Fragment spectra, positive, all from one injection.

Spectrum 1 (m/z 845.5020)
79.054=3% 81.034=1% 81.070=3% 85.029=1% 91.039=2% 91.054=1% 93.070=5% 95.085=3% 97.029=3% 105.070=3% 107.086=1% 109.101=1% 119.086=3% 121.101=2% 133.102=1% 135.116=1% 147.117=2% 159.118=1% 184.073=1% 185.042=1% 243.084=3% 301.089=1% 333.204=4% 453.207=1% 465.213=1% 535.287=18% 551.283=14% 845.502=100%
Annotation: Best ion formula, uncertain: C45H74NaO13+. A better scan would help confirm this. Retention time: 318 s.
Annotated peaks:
  845.502 C45H74NaO13+ (precursor)
  535.287 C27H44NaO9+
  465.213 C24H33O9+
  333.204 C18H30NaO4+
  301.089 C11H18NaO8+
  243.084 C9H16NaO6+
  185.042 C6H10NaO5+
  159.118 C12H15+
  147.117 C11H15+
  133.102 C10H13+
  121.101 C9H13+
  119.086 C9H11+
  109.101 C8H13+
  107.086 C8H11+
  105.070 C8H9+
  97.029 C5H5O2+
  95.085 C7H11+
  93.070 C7H9+
  91.054 C7H7+
  91.039 C3H7O3+
  85.029 C4H5O2+
  81.070 C6H9+
  81.034 C5H5O+
  79.054 C6H7+

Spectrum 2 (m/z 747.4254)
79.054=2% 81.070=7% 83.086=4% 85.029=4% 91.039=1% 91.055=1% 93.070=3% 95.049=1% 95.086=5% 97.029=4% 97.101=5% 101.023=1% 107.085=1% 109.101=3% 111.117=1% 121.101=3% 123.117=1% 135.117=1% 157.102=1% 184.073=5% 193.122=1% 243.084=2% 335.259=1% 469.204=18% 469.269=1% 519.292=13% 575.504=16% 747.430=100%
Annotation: Ion C39H64NaO12+, likely [M+Na]+ of C39H64O12; structure open. A better scan would help confirm this. Retention time: 320 s.
Annotated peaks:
  747.430 C39H64NaO12+ (precursor)
  519.292 C27H44NaO8+
  469.204 C21H34NaO10+
  335.259 C21H35O3+
  243.084 C9H16NaO6+
  193.122 C12H17O2+
  184.073 C9H12O4+•
  157.102 C12H13+
  135.117 C10H15+
  123.117 C9H15+
  121.101 C9H13+
  111.117 C8H15+
  109.101 C8H13+
  107.085 C8H11+
  101.023 C4H5O3+
  97.101 C7H13+
  97.029 C5H5O2+
  95.086 C7H11+
  95.049 C6H7O+
  93.070 C7H9+
  91.055 C7H7+
  91.039 C3H7O3+
  85.029 C4H5O2+
  83.086 C6H11+
  81.070 C6H9+
  79.054 C6H7+

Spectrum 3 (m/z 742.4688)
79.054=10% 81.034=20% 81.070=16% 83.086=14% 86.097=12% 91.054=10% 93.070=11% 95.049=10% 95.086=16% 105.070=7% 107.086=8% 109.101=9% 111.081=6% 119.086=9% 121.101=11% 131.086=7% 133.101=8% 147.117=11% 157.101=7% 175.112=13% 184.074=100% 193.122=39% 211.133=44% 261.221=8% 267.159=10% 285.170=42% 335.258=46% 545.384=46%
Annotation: By mass alone: 157.101 C12H13+, 147.117 C11H15+, 133.101 C10H13+, 131.086 C10H11+, 121.101 C9H13+, 119.086 C9H11+, 109.101 C8H13+, 107.086 C8H11+, 105.070 C8H9+, 95.086 C7H11+, 93.070 C7H9+, 91.054 C7H7+, 86.097 C5H12N+, 83.086 C6H11+, 81.070 C6H9+, 81.034 C5H5O+, 79.054 C6H7+. Formula candidates: C46H64NO7+ (100% of fragment height); C39H69NO10P+ (100% of fragment height). Retention time: 320 s.

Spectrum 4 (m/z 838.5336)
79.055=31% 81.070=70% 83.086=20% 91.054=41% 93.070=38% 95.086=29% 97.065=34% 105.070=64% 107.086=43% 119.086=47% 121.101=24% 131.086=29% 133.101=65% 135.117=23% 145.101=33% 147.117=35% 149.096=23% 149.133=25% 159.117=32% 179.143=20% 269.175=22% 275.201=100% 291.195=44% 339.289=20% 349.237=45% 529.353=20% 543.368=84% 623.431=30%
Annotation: Best ion formula, uncertain: C45H76NO13+. Retention time: 321 s.
Annotated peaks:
  543.368 C33H51O6+
  529.353 C32H49O6+
  349.237 C21H33O4+
  339.289 C21H39O3+
  291.195 C18H27O3+
  275.201 C18H27O2+
  269.175 C15H25O4+
  179.143 C12H19O+
  159.117 C12H15+
  149.133 C11H17+
  149.096 C10H13O+
  147.117 C11H15+
  145.101 C11H13+
  135.117 C10H15+
  133.101 C10H13+
  131.086 C10H11+
  121.101 C9H13+
  119.086 C9H11+
  107.086 C8H11+
  105.070 C8H9+
  97.065 C6H9O+
  95.086 C7H11+
  93.070 C7H9+
  91.054 C7H7+
  83.086 C6H11+
  81.070 C6H9+
  79.055 C6H7+

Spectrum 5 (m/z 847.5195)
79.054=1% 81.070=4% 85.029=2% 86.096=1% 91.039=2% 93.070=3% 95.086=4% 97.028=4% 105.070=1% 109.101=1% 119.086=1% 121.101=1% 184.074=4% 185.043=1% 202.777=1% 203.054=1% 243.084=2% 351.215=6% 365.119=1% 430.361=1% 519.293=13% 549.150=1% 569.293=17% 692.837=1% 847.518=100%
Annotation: Ion C45H76NaO13+, likely [M+Na]+ of C45H76O13; structure open. A better scan would help confirm this. Retention time: 321 s.
Annotated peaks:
  847.518 C45H76NaO13+ (precursor)
  243.084 C9H16NaO6+
  203.054 C8H11O6+
  185.043 C6H10NaO5+
  184.074 C9H12O4+•
  121.101 C9H13+
  119.086 C9H11+
  109.101 C8H13+
  105.070 C8H9+
  97.028 C5H5O2+
  95.086 C7H11+
  93.070 C7H9+
  91.039 C3H7O3+
  85.029 C4H5O2+
  81.070 C6H9+
  79.054 C6H7+

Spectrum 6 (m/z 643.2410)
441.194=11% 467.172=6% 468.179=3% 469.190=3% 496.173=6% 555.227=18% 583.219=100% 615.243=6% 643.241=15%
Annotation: Ion C34H35N4O9+, likely [M+H]+ of C34H34N4O9; structure open. Retention time: 322 s.
Annotated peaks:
  643.241 C34H35N4O9+ (precursor)
  615.243 C33H35N4O8+
  583.219 C32H31N4O7+
  555.227 C31H31N4O6+
  496.173 C25H26N3O8+

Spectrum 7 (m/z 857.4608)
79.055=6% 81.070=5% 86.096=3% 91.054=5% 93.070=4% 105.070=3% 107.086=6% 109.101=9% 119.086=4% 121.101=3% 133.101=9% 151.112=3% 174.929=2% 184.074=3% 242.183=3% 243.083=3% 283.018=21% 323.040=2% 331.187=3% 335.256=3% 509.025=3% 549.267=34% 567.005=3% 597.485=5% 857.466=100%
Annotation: By mass alone: 133.101 C10H13+, 121.101 C9H13+, 119.086 C9H11+, 109.101 C8H13+, 107.086 C8H11+, 105.070 C8H9+, 93.070 C7H9+, 91.054 C7H7+, 86.096 C5H12N+, 81.070 C6H9+, 79.055 C6H7+. Retention time: 322 s.

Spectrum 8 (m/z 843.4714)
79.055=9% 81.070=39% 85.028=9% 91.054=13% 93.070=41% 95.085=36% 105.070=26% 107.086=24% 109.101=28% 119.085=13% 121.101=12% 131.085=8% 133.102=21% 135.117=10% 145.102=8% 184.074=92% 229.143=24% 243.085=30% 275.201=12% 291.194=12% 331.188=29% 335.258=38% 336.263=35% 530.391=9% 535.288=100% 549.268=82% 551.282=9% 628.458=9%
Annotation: By mass alone: 145.102 C11H13+, 135.117 C10H15+, 133.102 C10H13+, 131.085 C10H11+, 121.101 C9H13+, 119.085 C9H11+, 109.101 C8H13+, 107.086 C8H11+, 105.070 C8H9+, 95.085 C7H11+, 93.070 C7H9+, 91.054 C7H7+, 85.028 C4H5O2+, 81.070 C6H9+, 79.055 C6H7+. Retention time: 322 s.

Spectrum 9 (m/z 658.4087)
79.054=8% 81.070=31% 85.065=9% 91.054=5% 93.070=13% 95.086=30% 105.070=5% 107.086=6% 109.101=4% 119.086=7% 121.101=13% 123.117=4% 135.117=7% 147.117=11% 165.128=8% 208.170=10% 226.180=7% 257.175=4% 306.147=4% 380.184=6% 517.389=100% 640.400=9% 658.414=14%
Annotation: Best ion formula, uncertain: C34H61NO9P+. Retention time: 323 s.
Annotated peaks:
  658.414 C34H61NO9P+ (precursor)
  640.400 C34H59NO8P+
  517.389 C32H53O5+
  380.184 C16H31NO7P+
  226.180 C13H24NO2+
  208.170 C13H22NO+
  165.128 C11H17O+
  147.117 C11H15+
  135.117 C10H15+
  121.101 C9H13+
  119.086 C9H11+
  109.101 C8H13+
  107.086 C8H11+
  105.070 C8H9+
  95.086 C7H11+
  93.070 C7H9+
  91.054 C7H7+
  85.065 C5H9O+
  81.070 C6H9+
  79.054 C6H7+

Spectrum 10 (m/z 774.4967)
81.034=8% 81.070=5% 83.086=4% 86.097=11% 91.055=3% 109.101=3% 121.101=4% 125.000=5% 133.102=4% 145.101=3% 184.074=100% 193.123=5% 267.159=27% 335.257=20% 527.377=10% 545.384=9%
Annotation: By mass alone: 86.097 C5H12N+, 81.070 C6H9+, 81.034 C5H5O+. Retention time: 323 s.

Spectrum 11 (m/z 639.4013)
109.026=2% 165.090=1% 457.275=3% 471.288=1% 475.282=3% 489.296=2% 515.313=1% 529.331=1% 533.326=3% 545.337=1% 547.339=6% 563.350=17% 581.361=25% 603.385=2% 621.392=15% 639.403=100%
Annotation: Ion C40H56NaO5+, likely [M+Na]+ of C40H56O5; structure open. This ion alone may not settle the call. Retention time: 324 s.
Annotated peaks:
  639.403 C40H56NaO5+ (precursor)
  621.392 C40H54NaO4+
  489.296 C30H42NaO4+
  457.275 C31H37O3+
  109.026 C4H6NaO2+

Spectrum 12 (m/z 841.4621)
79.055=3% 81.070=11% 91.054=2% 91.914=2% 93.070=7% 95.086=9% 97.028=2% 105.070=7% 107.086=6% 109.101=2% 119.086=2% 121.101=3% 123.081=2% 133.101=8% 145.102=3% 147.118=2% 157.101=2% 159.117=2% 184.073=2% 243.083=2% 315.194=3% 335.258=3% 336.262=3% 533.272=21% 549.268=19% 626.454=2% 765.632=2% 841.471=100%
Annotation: By mass alone: 159.117 C12H15+, 157.101 C12H13+, 147.118 C11H15+, 145.102 C11H13+, 133.101 C10H13+, 121.101 C9H13+, 119.086 C9H11+, 109.101 C8H13+, 107.086 C8H11+, 105.070 C8H9+, 95.086 C7H11+, 93.070 C7H9+, 91.054 C7H7+, 81.070 C6H9+, 79.055 C6H7+. Retention time: 326 s.

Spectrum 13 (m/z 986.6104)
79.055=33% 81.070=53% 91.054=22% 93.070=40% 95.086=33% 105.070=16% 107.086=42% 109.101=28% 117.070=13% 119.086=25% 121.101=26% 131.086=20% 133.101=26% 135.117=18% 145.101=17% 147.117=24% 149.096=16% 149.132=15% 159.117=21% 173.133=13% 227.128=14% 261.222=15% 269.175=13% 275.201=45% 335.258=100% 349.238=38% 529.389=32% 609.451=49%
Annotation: By mass alone: 173.133 C13H17+, 159.117 C12H15+, 149.132 C11H17+, 147.117 C11H15+, 145.101 C11H13+, 135.117 C10H15+, 133.101 C10H13+, 131.086 C10H11+, 121.101 C9H13+, 119.086 C9H11+, 117.070 C9H9+, 109.101 C8H13+, 107.086 C8H11+, 105.070 C8H9+, 95.086 C7H11+, 93.070 C7H9+, 91.054 C7H7+, 81.070 C6H9+, 79.055 C6H7+. Retention time: 326 s.

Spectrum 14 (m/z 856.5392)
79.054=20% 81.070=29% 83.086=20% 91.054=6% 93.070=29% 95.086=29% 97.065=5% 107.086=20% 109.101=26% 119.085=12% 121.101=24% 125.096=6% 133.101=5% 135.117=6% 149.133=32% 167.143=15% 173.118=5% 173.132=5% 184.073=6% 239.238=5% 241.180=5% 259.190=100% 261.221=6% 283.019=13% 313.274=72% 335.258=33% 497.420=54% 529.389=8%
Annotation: By mass alone: 149.133 C11H17+, 135.117 C10H15+, 121.101 C9H13+, 119.085 C9H11+, 109.101 C8H13+, 107.086 C8H11+, 95.086 C7H11+, 93.070 C7H9+, 91.054 C7H7+, 83.086 C6H11+, 81.070 C6H9+, 79.054 C6H7+. Retention time: 329 s.

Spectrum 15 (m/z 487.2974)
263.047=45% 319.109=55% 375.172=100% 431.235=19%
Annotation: Tentatively CC(C)(C)c1cc2c(c(C(C)(C)C)c1)OP(=O)(O)Oc1c(cc(C(C)(C)C)cc1C(C)(C)C)C2 (C29H43O4P, [M+H]+). Class: Organic phosphoric acids and derivatives. Retention time: 330 s.
Annotated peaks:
  431.235 C25H36O4P+
  375.172 C21H28O4P+
  319.109 C17H20O4P+
  263.047 C13H12O4P+
Chance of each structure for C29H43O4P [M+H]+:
  CC(C)(C)c1cc2c(c(C(C)(C)C)c1)OP(=O)(O)Oc1c(cc(C(C)(C)C)cc1C(C)(C)C)C2 (0.54)
  CC(C)(C)c1ccc2c(C(C)(C)C)c1Cc1c(C(C)(C)C)ccc(c1C(C)(C)C)OP(=O)(O)O2 (0.04)
  COP1(=O)Oc2c(cc(C(C)(C)C)cc2C(C)(C)C)-c2cc(C(C)(C)C)cc(C(C)(C)C)c2O1 (0.04)
  CC(C)(C)c1cc2c(c(C(C)(C)C)c1)Cc1c(cc(C(C)(C)C)cc1C(C)(C)C)OP(=O)(O)O2 (0.04)
  not listed (0.34)

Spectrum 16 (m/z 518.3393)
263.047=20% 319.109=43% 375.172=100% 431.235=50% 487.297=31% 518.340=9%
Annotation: Mass differences fit CH5N to 487.297. Formula candidates: C30H49NO4P+ (100% of fragment height). Retention time: 330 s.

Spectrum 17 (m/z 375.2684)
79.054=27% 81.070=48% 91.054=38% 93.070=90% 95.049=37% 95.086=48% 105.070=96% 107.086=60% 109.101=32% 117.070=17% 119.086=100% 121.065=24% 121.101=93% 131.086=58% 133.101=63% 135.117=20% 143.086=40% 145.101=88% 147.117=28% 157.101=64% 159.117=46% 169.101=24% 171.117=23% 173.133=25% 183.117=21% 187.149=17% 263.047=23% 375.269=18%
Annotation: Best ion formula, uncertain: C27H35O+. Retention time: 331 s.
Annotated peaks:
  375.269 C27H35O+ (precursor)
  187.149 C14H19+
  183.117 C14H15+
  173.133 C13H17+
  171.117 C13H15+
  169.101 C13H13+
  159.117 C12H15+
  157.101 C12H13+
  147.117 C11H15+
  145.101 C11H13+
  143.086 C11H11+
  135.117 C10H15+
  133.101 C10H13+
  131.086 C10H11+
  121.101 C9H13+
  121.065 C8H9O+
  119.086 C9H11+
  117.070 C9H9+
  109.101 C8H13+
  107.086 C8H11+
  105.070 C8H9+
  95.086 C7H11+
  95.049 C6H7O+
  93.070 C7H9+
  91.054 C7H7+
  81.070 C6H9+
  79.054 C6H7+
Chance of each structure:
  3-hydroxy-10'-apo-alpha-carotenal, CC(C=CC=O)=CC=CC=C(C)C=CC=C(C)C=CC1C(C)=CC(O)CC1(C)C as [M+H-H2O]+ (0.13)
  CC(C=CC=O)=CC=CC=C(C)C=CC=C(C)C=CC1C(C)=CC=CC1(C)C as [M+H]+ (in silico) (0.09)
  not listed (0.78)

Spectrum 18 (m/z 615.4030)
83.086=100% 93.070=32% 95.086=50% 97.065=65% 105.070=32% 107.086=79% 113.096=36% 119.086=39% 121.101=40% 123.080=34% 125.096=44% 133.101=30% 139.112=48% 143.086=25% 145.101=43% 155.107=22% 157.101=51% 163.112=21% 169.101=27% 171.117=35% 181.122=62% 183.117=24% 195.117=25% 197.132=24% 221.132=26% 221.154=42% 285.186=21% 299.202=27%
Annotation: Best ion formula, uncertain: C40H55O5+. This ion alone may not settle the call. Retention time: 332 s.
Annotated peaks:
  299.202 C20H27O2+
  285.186 C19H25O2+
  221.154 C14H21O2+
  221.132 C17H17+
  197.132 C15H17+
  195.117 C15H15+
  183.117 C14H15+
  181.122 C11H17O2+
  171.117 C13H15+
  169.101 C13H13+
  163.112 C11H15O+
  157.101 C12H13+
  155.107 C9H15O2+
  145.101 C11H13+
  143.086 C11H11+
  139.112 C9H15O+
  133.101 C10H13+
  125.096 C8H13O+
  123.080 C8H11O+
  121.101 C9H13+
  119.086 C9H11+
  113.096 C7H13O+
  107.086 C8H11+
  105.070 C8H9+
  97.065 C6H9O+
  95.086 C7H11+
  93.070 C7H9+
  83.086 C6H11+

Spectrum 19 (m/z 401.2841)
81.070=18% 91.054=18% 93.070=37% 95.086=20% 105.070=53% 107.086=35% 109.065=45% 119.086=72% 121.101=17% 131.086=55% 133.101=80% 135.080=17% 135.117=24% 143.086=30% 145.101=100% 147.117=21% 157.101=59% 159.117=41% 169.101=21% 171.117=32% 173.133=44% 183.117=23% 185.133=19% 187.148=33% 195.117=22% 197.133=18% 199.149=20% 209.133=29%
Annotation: Formula candidates: C29H37O+ (100% of fragment height). If C29H37O+: peaks explained: 209.133 C16H17+, 199.149 C15H19+, 197.133 C15H17+, 195.117 C15H15+, 187.148 C14H19+, 185.133 C14H17+, 183.117 C14H15+, 173.133 C13H17+, 171.117 C13H15+, 169.101 C13H13+, 159.117 C12H15+, 157.101 C12H13+, 147.117 C11H15+, 145.101 C11H13+, 143.086 C11H11+, 135.117 C10H15+, 135.080 C9H11O+, 133.101 C10H13+, 131.086 C10H11+, 121.101 C9H13+, 119.086 C9H11+, 109.065 C7H9O+, 107.086 C8H11+, 105.070 C8H9+, 95.086 C7H11+, 93.070 C7H9+, 91.054 C7H7+, 81.070 C6H9+. Retention time: 333 s.

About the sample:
Species: Cucumis melo
Acquired on: Q Exactive
Sample metadata: material: leaf 4; treatment: Bacillus FZB42
Dataset: bacterized plants
MassIVE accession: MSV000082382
